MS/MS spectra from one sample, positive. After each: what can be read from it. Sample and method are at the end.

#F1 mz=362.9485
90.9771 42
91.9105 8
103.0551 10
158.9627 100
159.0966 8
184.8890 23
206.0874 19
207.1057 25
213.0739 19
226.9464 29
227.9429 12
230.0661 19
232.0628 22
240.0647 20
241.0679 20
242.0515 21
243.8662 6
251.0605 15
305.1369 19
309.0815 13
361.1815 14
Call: Reads as inorganic or metal-containing ion. This scan alone may not settle the call. (p = 0.77). Elutes at 10.2 min.

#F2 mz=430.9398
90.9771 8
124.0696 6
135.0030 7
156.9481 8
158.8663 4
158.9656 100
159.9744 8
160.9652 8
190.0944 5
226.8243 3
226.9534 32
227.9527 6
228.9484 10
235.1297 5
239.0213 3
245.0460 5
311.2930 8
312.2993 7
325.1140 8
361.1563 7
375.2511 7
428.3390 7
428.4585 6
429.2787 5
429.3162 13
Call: Reads as inorganic or metal-containing ion. (p = 0.80). Elutes at 10.5 min.

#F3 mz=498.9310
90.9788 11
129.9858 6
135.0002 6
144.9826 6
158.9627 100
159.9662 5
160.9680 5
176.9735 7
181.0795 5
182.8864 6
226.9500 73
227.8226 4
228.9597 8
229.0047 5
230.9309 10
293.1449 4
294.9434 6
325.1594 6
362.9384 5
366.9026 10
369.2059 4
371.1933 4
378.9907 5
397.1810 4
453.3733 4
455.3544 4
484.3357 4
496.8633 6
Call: Reads as inorganic or metal-containing ion. (p = 0.80). Elutes at 10.7 min.

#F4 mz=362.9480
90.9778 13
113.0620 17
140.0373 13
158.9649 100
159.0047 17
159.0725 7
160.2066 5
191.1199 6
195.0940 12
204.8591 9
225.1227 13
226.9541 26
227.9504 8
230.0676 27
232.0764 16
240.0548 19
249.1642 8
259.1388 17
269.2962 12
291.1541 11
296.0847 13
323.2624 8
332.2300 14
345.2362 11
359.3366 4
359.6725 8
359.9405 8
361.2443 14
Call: Reads as inorganic or metal-containing ion. This scan alone may not settle the call. (p = 0.78). Elutes at 10.8 min.

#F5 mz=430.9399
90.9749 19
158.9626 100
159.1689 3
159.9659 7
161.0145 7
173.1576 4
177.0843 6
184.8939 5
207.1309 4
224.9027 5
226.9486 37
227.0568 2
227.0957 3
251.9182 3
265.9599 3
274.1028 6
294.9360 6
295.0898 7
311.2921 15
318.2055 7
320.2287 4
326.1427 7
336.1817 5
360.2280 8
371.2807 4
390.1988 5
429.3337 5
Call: Reads as inorganic or metal-containing ion. (p = 0.80). Elutes at 11.0 min.

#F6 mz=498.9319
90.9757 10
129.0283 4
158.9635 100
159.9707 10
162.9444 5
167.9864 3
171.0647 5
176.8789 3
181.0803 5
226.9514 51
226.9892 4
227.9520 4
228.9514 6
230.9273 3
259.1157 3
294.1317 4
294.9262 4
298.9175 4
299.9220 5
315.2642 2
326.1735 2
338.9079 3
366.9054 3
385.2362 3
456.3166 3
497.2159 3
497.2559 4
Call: Reads as inorganic or metal-containing ion. (p = 0.80). Elutes at 11.3 min.

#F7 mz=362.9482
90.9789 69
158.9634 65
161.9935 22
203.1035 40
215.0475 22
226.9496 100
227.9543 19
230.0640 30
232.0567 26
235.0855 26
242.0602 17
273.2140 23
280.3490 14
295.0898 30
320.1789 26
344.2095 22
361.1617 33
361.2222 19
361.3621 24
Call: Reads as inorganic or metal-containing ion. This scan alone may not settle the call. (p = 0.78). Elutes at 11.3 min.

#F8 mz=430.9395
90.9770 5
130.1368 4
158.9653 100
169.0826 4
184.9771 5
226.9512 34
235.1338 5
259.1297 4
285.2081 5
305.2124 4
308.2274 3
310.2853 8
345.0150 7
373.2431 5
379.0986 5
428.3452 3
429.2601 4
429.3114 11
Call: Reads as inorganic or metal-containing ion. (p = 0.80). Elutes at 11.6 min.

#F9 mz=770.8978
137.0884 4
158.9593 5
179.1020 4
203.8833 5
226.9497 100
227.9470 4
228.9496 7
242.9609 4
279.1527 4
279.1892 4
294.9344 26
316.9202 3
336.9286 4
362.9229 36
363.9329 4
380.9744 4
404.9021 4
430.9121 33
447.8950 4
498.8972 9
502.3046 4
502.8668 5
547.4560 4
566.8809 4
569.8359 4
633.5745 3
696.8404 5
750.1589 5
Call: Reads as salt cluster ion (C12H22O20P2Na8K+). (p = 0.59). Elutes at 11.7 min.

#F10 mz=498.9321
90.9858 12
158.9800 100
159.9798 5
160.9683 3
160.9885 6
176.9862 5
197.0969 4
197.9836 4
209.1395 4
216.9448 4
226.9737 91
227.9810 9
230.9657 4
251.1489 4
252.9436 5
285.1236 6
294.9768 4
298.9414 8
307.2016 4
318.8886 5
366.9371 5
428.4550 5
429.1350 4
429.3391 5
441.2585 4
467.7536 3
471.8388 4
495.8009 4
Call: Reads as inorganic or metal-containing ion. This scan alone may not settle the call. (p = 0.72). Elutes at 11.8 min.

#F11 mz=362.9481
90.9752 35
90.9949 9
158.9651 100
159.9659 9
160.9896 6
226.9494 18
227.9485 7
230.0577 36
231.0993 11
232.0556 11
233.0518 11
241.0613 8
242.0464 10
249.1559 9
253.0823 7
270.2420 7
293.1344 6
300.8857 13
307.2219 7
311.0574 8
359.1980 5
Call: Reads as inorganic or metal-containing ion. (p = 0.80). Elutes at 11.9 min.

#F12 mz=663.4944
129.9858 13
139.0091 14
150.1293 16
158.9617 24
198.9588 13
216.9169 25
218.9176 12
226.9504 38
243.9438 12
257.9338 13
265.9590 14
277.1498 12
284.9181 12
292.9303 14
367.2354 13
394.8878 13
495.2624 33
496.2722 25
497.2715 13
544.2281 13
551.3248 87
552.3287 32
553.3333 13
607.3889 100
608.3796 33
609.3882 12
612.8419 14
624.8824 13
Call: Tentative composition C36H68N2NaO7+. This spectrum alone may not be enough to confirm it. Much of the strong signal is not assigned to this ion. Elutes at 12.0 min.

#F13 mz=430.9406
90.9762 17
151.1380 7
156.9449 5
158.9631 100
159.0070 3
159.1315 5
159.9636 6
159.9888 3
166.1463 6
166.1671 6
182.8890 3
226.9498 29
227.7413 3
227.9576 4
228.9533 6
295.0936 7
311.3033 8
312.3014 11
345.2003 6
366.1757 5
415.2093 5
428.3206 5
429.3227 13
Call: Reads as inorganic or metal-containing ion. (p = 0.80). Elutes at 12.1 min.

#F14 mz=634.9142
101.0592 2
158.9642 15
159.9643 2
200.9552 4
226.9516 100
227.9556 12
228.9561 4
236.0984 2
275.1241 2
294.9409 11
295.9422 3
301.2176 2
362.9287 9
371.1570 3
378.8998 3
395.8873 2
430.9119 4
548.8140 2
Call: Reads as inorganic or metal-containing ion. (p = 0.80). Elutes at 12.1 min.

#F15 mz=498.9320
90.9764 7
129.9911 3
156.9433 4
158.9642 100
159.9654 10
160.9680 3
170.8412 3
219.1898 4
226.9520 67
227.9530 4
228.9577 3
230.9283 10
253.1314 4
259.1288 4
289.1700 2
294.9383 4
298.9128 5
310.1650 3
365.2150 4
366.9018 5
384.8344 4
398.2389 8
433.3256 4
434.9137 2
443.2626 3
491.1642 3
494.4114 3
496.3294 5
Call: Reads as inorganic or metal-containing ion. (p = 0.80). Elutes at 12.4 min.

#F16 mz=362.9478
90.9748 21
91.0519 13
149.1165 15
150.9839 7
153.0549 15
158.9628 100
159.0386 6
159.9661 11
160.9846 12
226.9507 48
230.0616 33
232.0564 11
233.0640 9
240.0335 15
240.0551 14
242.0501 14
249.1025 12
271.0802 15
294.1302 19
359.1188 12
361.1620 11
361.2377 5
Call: Reads as inorganic or metal-containing ion. This scan alone may not settle the call. (p = 0.78). Elutes at 12.4 min.

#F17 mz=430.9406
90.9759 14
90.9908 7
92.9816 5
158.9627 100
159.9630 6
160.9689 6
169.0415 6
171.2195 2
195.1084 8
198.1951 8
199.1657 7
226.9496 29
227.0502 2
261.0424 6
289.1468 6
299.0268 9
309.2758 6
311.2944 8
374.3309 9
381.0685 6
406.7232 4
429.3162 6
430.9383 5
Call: Reads as inorganic or metal-containing ion. (p = 0.80). Elutes at 12.6 min.

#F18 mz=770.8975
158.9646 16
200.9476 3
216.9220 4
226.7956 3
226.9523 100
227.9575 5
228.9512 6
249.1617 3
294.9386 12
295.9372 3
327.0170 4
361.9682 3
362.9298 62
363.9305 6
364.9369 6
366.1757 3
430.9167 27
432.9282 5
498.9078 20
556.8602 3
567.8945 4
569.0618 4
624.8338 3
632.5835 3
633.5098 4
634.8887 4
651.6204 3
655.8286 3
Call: Reads as salt cluster ion (C12H22O20P2Na8K+). (p = 0.59). Elutes at 12.8 min.

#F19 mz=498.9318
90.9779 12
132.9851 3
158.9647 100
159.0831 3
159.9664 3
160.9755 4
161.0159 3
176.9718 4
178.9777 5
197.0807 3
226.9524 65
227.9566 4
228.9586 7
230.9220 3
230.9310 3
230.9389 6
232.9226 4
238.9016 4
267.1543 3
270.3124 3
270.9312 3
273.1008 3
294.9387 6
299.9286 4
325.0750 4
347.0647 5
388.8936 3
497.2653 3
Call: Reads as inorganic or metal-containing ion. (p = 0.80). Elutes at 12.9 min.

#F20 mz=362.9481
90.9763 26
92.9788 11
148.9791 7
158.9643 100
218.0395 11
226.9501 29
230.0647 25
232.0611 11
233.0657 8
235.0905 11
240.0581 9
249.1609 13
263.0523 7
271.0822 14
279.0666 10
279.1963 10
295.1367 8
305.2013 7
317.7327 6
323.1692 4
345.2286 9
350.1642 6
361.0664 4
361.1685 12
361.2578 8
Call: Reads as inorganic or metal-containing ion. This scan alone may not settle the call. (p = 0.76). Elutes at 13.0 min.

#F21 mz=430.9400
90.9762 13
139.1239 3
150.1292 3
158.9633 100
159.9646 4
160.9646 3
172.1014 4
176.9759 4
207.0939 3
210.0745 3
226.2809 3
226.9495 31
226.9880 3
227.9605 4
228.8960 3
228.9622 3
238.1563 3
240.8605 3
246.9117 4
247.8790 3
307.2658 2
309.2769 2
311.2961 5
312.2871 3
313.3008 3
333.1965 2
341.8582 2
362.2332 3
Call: Reads as inorganic or metal-containing ion. (p = 0.80). Elutes at 13.2 min.

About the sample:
Source: Acropora yongei
MS platform: maXis
Method: C18 UPLC, positive ESI, maXis Q-TOF
Material: coral tissue extract
Extract: 70% methanol
Dataset: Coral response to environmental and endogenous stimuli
Keywords: coral, bleaching, growth, ontogeny
